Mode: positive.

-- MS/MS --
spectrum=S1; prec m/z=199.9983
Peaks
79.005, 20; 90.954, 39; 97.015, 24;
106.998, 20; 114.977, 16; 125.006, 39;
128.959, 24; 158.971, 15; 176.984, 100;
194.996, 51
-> Reads as inorganic or metal-containing ion. This scan alone may not settle the call. Confidence 0.78. RT = 9.3 min

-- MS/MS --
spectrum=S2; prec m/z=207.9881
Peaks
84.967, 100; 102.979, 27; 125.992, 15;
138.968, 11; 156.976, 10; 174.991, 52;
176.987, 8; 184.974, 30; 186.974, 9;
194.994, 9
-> Reads as inorganic or metal-containing ion. Confidence 0.80. RT = 9.3 min

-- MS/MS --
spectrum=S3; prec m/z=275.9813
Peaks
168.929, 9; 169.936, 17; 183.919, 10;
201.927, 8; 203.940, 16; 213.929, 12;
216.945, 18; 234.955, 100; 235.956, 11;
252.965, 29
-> Reads as inorganic or metal-containing ion. This scan alone may not settle the call. Confidence 0.78. RT = 9.3 min

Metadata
Species: Mus musculus
Mass spectrometer: impact
Study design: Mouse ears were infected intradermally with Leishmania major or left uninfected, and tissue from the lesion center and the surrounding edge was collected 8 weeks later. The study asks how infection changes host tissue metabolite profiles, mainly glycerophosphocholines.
Treatment: Leishmania major infection
Extract: organic (dichloromethane:methanol 3:1)
Material: ear tissue, lesion site or matched center
Time: 8 weeks post-infection
Dataset: Leishmania major ear infection Apr 2017
